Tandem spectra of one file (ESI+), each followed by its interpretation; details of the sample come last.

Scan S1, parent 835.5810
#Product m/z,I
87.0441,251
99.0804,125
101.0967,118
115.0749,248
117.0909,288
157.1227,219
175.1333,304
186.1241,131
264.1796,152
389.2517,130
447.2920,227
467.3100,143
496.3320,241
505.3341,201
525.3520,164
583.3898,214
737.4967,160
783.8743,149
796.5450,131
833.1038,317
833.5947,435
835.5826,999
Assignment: Fragments with one fitting formula: 157.1227 C9H17O2+, 101.0967 C6H13O+, 87.0441 C4H7O2+. No confident formula. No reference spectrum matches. RT 9.6 min.

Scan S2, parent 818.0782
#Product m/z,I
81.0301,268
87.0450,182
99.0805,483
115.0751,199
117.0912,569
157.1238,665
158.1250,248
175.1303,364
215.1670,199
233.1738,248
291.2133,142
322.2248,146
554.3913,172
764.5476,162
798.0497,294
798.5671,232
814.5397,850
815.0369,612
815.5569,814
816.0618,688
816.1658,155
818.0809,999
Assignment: Fragments with one fitting formula: 117.0912 C6H13O2+, 99.0805 C6H11O+. No confident formula. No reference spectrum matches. RT 9.6 min.

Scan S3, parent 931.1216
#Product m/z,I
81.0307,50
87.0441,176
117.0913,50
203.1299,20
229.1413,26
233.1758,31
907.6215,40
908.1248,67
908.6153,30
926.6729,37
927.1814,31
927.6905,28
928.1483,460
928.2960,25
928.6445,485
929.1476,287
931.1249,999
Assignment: Fragments with one fitting formula: 117.0913 C6H13O2+, 87.0441 C4H7O2+. No confident formula. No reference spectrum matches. RT 9.6 min.

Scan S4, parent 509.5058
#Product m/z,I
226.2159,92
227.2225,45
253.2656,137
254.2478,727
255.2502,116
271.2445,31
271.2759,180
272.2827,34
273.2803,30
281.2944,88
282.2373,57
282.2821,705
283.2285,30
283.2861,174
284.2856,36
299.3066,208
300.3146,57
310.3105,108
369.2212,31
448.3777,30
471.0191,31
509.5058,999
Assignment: Composition C32H65N2O2+; not identified further. This scan alone may not settle the call. RT 9.6 min.

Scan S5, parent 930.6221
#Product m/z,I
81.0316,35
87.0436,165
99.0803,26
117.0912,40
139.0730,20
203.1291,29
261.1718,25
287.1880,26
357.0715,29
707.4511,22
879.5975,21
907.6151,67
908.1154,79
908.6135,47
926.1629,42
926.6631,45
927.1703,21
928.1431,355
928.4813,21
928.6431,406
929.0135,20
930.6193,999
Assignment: Fragments with one fitting formula: 117.0912 C6H13O2+, 87.0436 C4H7O2+. No confident formula. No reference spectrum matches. RT 9.7 min.

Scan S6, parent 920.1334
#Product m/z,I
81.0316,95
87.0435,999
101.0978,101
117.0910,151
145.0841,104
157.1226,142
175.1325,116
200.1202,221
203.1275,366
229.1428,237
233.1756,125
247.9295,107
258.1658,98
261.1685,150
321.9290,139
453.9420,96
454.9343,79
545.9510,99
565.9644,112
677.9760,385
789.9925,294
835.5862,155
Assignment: Fragments with one fitting formula: 157.1226 C9H17O2+, 117.0910 C6H13O2+, 87.0435 C4H7O2+. No confident formula. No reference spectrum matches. RT 9.7 min.

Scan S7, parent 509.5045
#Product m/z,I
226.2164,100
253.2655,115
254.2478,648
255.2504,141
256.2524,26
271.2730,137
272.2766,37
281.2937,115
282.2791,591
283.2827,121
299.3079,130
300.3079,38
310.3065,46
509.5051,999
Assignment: Tentatively N-[2-(tetradecanoylamino)ethyl]hexadecanamide, CCCCCCCCCCCCCCCC(=O)NCCNC(=O)CCCCCCCCCCCCC or a related isomer (C32H64N2O2, [M+H]+). Likely class: Fatty Acyls. RT 9.7 min.
Chance of each structure for C32H64N2O2 [M+H]+: N-[2-(tetradecanoylamino)ethyl]hexadecanamide, CCCCCCCCCCCCCCCC(=O)NCCNC(=O)CCCCCCCCCCCCC (50%); none of these (50%)

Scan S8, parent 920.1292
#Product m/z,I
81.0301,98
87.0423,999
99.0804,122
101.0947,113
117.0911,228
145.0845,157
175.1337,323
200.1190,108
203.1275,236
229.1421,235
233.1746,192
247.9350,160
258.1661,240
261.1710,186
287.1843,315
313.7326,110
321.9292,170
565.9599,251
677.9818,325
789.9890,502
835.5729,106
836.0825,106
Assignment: Fragments with one fitting formula: 117.0911 C6H13O2+, 99.0804 C6H11O+. No confident formula. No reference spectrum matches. RT 9.7 min.

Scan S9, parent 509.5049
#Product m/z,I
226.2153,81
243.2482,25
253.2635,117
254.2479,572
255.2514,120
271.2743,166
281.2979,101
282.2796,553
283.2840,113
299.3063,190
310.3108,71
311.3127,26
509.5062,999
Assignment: Tentatively N-[2-(tetradecanoylamino)ethyl]hexadecanamide, CCCCCCCCCCCCCCCC(=O)NCCNC(=O)CCCCCCCCCCCCC or a related isomer (C32H64N2O2, [M+H]+). RT 9.7 min.
Chance of each structure for C32H64N2O2 [M+H]+: N-[2-(tetradecanoylamino)ethyl]hexadecanamide, CCCCCCCCCCCCCCCC(=O)NCCNC(=O)CCCCCCCCCCCCC (50%); none of these (50%)

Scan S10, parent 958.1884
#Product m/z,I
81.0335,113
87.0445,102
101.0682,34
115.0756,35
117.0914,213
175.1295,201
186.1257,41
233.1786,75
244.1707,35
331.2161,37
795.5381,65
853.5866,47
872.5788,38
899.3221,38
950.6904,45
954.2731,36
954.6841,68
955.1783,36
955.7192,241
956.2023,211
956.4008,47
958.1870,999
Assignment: Fragments with one fitting formula: 117.0914 C6H13O2+, 115.0756 C6H11O2+, 87.0445 C4H7O2+, 81.0335 C5H5O+. No confident formula. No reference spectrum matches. RT 9.7 min.

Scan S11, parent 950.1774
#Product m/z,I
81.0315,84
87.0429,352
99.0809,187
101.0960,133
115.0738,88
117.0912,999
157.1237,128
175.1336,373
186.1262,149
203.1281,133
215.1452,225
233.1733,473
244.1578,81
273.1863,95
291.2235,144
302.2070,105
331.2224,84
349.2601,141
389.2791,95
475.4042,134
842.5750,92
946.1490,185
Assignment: Fragments with one fitting formula: 117.0912 C6H13O2+, 99.0809 C6H11O+. No confident formula. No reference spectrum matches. RT 9.8 min.

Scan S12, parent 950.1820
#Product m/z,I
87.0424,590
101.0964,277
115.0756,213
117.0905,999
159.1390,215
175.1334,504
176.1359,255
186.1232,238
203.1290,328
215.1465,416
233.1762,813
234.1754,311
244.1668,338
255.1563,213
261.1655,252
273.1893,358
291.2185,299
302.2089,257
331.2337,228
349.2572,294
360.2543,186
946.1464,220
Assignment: Fragments with one fitting formula: 115.0756 C6H11O2+, 101.0964 C6H13O+. No confident formula. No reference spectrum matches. RT 9.8 min.

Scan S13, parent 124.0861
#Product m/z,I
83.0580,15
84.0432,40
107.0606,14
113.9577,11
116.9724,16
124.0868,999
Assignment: Neutral losses: NH3 to 107.0606. Composition C6H10N3+; not identified further. This scan alone may not settle the call. RT 9.8 min.

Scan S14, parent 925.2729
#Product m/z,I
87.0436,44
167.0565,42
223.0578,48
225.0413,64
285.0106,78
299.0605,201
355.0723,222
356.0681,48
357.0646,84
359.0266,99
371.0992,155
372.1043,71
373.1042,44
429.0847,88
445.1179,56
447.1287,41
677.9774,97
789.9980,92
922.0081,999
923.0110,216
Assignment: Reads as siloxane background ion. This scan alone may not settle the call. RT 9.8 min.

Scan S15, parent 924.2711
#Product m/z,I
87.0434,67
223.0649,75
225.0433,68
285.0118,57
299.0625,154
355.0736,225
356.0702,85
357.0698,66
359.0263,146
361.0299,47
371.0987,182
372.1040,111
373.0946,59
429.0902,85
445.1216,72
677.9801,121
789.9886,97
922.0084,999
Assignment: Reads as siloxane background ion. This scan alone may not settle the call. RT 9.8 min.

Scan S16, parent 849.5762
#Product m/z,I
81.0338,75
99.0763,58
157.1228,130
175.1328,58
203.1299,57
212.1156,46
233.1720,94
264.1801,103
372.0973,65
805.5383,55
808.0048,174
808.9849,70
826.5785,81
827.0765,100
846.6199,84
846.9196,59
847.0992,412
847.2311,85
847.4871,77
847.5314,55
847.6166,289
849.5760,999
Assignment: Fragments with one fitting formula: 157.1228 C9H17O2+, 81.0338 C5H5O+. No confident formula. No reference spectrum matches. RT 9.8 min.

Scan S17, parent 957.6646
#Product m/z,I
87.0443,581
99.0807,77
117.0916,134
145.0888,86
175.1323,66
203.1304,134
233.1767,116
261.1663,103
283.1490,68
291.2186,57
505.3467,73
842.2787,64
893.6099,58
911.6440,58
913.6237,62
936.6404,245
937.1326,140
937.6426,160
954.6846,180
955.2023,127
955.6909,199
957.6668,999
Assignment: Fragments with one fitting formula: 117.0916 C6H13O2+, 99.0807 C6H11O+, 87.0443 C4H7O2+. No confident formula. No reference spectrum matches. RT 9.8 min.

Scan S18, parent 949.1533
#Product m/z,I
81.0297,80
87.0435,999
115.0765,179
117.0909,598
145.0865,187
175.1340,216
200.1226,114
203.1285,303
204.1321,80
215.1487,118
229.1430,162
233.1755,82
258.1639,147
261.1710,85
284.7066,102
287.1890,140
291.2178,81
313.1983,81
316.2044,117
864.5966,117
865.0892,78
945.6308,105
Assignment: Fragments with one fitting formula: 145.0865 C7H13O3+, 117.0909 C6H13O2+, 87.0435 C4H7O2+. No confident formula. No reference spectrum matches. RT 9.8 min.

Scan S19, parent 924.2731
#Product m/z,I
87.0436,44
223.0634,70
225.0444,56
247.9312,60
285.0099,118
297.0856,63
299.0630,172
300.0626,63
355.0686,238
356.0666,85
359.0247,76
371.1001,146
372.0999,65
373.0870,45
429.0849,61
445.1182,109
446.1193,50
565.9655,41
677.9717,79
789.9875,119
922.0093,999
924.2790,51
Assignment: Reads as siloxane background ion. RT 9.8 min.

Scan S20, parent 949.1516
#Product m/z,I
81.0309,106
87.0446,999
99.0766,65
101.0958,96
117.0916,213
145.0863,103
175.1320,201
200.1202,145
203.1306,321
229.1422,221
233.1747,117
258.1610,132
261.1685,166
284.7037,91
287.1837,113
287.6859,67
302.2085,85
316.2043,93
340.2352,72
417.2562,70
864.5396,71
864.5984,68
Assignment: Fragments with one fitting formula: 145.0863 C7H13O3+, 117.0916 C6H13O2+, 87.0446 C4H7O2+. No confident formula. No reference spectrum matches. RT 9.8 min.

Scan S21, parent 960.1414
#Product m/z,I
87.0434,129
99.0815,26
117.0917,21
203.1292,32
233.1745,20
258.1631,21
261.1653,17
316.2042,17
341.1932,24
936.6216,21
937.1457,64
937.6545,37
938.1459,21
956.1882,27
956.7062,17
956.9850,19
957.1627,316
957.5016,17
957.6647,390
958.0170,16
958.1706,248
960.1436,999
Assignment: Fragments with one fitting formula: 117.0917 C6H13O2+, 87.0434 C4H7O2+. No confident formula. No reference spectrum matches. RT 9.9 min.

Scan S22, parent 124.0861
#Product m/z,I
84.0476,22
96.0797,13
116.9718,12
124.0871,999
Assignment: Composition C6H10N3+; not identified further. This scan alone may not settle the call. RT 9.9 min.

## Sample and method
Mass spectrometer: maXis
Run type: blank
Data set: Danone fermentation study
MassIVE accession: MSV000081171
